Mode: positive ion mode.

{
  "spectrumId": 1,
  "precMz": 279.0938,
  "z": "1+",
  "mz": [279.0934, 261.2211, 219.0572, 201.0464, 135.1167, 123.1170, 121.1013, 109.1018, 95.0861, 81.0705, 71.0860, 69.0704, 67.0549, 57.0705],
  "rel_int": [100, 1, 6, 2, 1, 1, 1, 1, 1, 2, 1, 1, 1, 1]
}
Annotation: Ion formula C18H16OP+; adduct and structure open. Retention time: 3.8 min.

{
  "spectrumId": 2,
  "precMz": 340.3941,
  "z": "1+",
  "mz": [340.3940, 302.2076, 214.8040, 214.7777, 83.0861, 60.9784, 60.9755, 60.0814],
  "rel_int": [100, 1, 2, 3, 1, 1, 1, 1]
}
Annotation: Ion formula C23H50N+; adduct and structure open. A better scan would help confirm this. Retention time: 3.9 min.

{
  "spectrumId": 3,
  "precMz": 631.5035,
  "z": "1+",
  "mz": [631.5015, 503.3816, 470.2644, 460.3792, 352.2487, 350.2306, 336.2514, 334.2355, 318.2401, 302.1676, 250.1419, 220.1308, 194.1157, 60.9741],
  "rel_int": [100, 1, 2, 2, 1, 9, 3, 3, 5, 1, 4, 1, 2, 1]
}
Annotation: Ion formula probably C36H68N2NaO5+. Estimated probability 0.70. Retention time: 3.7 min.
Assigned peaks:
m/z 194.1157 C9H17NNaO2+
m/z 220.1308 C11H19NNaO2+
m/z 250.1419 C12H21NNaO3+
m/z 318.2401 C18H33NNaO2+
m/z 334.2355 C18H33NNaO3+
m/z 336.2514 C18H35NNaO3+
m/z 350.2306 C18H33NNaO4+
m/z 503.3816 C28H52N2NaO4+
m/z 631.5015 C36H68N2NaO5+ precursor

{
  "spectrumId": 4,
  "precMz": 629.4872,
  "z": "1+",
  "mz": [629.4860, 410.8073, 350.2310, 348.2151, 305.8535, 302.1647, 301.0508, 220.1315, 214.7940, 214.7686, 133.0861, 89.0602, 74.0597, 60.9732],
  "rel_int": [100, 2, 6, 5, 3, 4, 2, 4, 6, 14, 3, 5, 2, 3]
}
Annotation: By mass alone: 89.0602 C4H9O2+, 74.0597 C3H8NO+. Retention time: 3.9 min.

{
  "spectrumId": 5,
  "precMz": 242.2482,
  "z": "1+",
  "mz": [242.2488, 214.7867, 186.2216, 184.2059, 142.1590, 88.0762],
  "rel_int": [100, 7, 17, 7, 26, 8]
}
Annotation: Ion C15H32NO+, likely [M+H]+ of C15H31NO; structure open. Estimated probability 0.82. The spectrum may be mixed. Retention time: 3.9 min.
Assigned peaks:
m/z 88.0762 C4H10NO+
m/z 142.1590 C9H20N+
m/z 184.2059 C12H26N+ (loss of C3H6O)
m/z 186.2216 C12H28N+ (loss of C3H4O)
m/z 242.2488 C15H32NO+ precursor

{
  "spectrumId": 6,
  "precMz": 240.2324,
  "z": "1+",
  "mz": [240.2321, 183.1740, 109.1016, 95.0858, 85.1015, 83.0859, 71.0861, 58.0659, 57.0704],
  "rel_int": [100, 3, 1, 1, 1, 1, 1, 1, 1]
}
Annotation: Ion formula C15H30NO+; adduct and structure open. Estimated probability 1.00. Retention time: 3.8 min.
Assigned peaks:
m/z 57.0704 C4H9+
m/z 58.0659 C3H8N+
m/z 71.0861 C5H11+
m/z 83.0859 C6H11+
m/z 85.1015 C6H13+
m/z 95.0858 C7H11+
m/z 109.1016 C8H13+
m/z 240.2321 C15H30NO+ precursor
Chance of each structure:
Lauric isopropanolamide, CCCCCCCCCCCC(=O)NCC(C)O as [M+H-H2O]+: 0.15
N-cyclopropyldodecanamide, CCCCCCCCCCCC(=O)NC1CC1 as [M+H]+: 0.04
N-(3-hydroxypropyl)dodecanamide, CCCCCCCCCCCC(=O)NCCCO as [M+H-H2O]+: 0.04
something else: 0.77

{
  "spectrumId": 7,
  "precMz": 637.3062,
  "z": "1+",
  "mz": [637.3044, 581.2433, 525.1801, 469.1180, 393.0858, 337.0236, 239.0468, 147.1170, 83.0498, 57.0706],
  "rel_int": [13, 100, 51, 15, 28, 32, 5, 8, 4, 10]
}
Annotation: [M+H]+ of C33H50O8P2; best candidate, uncertain: CC(C)(C)c1ccc(OP2(=O)OCC3(CO2)COP(=O)(Oc2ccc(C(C)(C)C)cc2C(C)(C)C)OC3)c(C(C)(C)C)c1. Estimated probability 0.65. Retention time: 3.7 min.
Assigned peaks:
m/z 57.0706 C4H9+
m/z 83.0498 C5H7O+
m/z 147.1170 C11H15+
m/z 239.0468 C11H12O4P+
m/z 337.0236 C11H15O8P2+
m/z 469.1180 C21H27O8P2+
m/z 525.1801 C25H35O8P2+
m/z 581.2433 C29H43O8P2+ (loss of C4H8)
m/z 637.3044 C33H51O8P2+ precursor
Chance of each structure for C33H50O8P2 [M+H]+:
CC(C)(C)c1ccc(OP2(=O)OCC3(CO2)COP(=O)(Oc2ccc(C(C)(C)C)cc2C(C)(C)C)OC3)c(C(C)(C)C)c1: 0.65
something else: 0.35

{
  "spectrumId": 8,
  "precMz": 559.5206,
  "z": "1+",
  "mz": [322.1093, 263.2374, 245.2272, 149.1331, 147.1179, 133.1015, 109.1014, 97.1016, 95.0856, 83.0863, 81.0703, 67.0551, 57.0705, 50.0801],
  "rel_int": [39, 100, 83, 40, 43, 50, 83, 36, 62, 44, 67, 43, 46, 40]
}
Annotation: Ion formula probably C36H67N2O2+. Estimated probability 0.56. Retention time: 3.8 min.
Assigned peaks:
m/z 57.0705 C4H9+
m/z 67.0551 C5H7+
m/z 81.0703 C6H9+
m/z 83.0863 C6H11+
m/z 95.0856 C7H11+
m/z 97.1016 C7H13+
m/z 109.1014 C8H13+
m/z 133.1015 C10H13+
m/z 147.1179 C11H15+
m/z 149.1331 C11H17+
m/z 245.2272 C18H29+
m/z 263.2374 C18H31O+

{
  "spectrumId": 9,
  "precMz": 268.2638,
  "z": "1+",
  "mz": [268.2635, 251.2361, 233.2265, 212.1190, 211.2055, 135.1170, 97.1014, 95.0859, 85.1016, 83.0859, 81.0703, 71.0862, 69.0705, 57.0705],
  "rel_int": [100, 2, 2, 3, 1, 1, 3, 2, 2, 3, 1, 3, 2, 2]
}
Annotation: Ion formula C17H34NO+; adduct and structure open. Estimated probability 0.99. Retention time: 3.8 min.
Assigned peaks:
m/z 57.0705 C4H9+
m/z 69.0705 C5H9+
m/z 71.0862 C5H11+
m/z 81.0703 C6H9+
m/z 83.0859 C6H11+
m/z 85.1016 C6H13+
m/z 95.0859 C7H11+
m/z 97.1014 C7H13+
m/z 135.1170 C10H15+
m/z 211.2055 C14H27O+ (loss of C3H7N)
m/z 233.2265 C17H29+ (loss of H2O + NH3)
m/z 268.2635 C17H34NO+ precursor

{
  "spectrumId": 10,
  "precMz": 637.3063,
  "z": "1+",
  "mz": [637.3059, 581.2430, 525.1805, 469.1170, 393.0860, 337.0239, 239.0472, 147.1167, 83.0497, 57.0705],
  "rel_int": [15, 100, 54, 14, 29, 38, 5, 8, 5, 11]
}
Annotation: [M+H]+ of C33H50O8P2; best candidate, uncertain: CC(C)(C)c1ccc(OP2(=O)OCC3(CO2)COP(=O)(Oc2ccc(C(C)(C)C)cc2C(C)(C)C)OC3)c(C(C)(C)C)c1. Likely class: Organic phosphoric acids and derivatives. Estimated probability 0.65. Retention time: 3.9 min.
Assigned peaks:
m/z 57.0705 C4H9+
m/z 83.0497 C5H7O+
m/z 147.1167 C11H15+
m/z 239.0472 C11H12O4P+
m/z 337.0239 C11H15O8P2+
m/z 393.0860 C15H23O8P2+
m/z 525.1805 C25H35O8P2+
m/z 581.2430 C29H43O8P2+ (loss of C4H8)
m/z 637.3059 C33H51O8P2+ precursor
Chance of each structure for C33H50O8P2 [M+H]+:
CC(C)(C)c1ccc(OP2(=O)OCC3(CO2)COP(=O)(Oc2ccc(C(C)(C)C)cc2C(C)(C)C)OC3)c(C(C)(C)C)c1: 0.65
something else: 0.35

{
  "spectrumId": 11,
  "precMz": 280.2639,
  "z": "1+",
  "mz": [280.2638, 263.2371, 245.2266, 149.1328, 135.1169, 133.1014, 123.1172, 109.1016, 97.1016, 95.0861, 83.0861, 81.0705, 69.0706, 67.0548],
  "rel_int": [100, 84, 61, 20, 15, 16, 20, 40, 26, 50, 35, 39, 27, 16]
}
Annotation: Ion C18H34NO+, likely [M+H]+ of C18H33NO; structure open. Estimated probability 0.84. Retention time: 3.9 min.
Assigned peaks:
m/z 67.0548 C5H7+
m/z 69.0706 C5H9+
m/z 81.0705 C6H9+
m/z 83.0861 C6H11+
m/z 95.0861 C7H11+
m/z 97.1016 C7H13+
m/z 109.1016 C8H13+
m/z 123.1172 C9H15+
m/z 133.1014 C10H13+
m/z 135.1169 C10H15+
m/z 149.1328 C11H17+
m/z 245.2266 C18H29+ (loss of H2O + NH3)
m/z 263.2371 C18H31O+ (loss of NH3)
m/z 280.2638 C18H34NO+ precursor

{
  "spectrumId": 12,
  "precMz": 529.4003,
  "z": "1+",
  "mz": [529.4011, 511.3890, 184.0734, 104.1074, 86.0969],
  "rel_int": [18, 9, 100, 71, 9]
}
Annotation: Formula candidates: C32H53N2O4+ (83% of fragment height); C25H58N2O7P+ (93% of fragment height). Assuming C32H53N2O4+: peaks explained: 511.3890 C32H51N2O3+, 104.1074 C5H14NO+, 86.0969 C5H12N+. Retention time: 3.7 min.

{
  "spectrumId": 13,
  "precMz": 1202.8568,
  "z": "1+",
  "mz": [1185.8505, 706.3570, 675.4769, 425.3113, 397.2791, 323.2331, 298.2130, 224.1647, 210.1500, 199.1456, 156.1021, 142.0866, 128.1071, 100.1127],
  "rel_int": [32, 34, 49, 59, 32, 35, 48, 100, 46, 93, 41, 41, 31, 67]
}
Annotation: By mass alone: 100.1127 C6H14N+. Retention time: 3.7 min.

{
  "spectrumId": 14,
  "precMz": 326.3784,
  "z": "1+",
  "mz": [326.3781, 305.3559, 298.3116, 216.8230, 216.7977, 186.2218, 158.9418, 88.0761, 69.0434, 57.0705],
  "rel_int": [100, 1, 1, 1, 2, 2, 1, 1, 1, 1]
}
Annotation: Ion formula C22H48N+; adduct and structure open. Retention time: 3.7 min.

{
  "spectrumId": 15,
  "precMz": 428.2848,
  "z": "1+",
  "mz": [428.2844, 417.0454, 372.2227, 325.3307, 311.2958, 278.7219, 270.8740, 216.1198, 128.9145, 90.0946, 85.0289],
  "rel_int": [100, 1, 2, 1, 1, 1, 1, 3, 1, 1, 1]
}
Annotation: Losses from the precursor: C4H8 to 372.2227. By mass alone: 85.0289 C4H5O2+. Retention time: 3.8 min.

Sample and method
Source: Mus musculus
Instrument: Thermo Q Exactive HF-X Orbitrap
Genotype: p53 K316P mutant
Extract: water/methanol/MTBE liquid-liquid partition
Method: reversed phase C18 lipidomics, positive/negative switching
Material: liver
Strain: C57BL/6J
Sample metadata: experimental factor(s): p53 K316P m/m
Project: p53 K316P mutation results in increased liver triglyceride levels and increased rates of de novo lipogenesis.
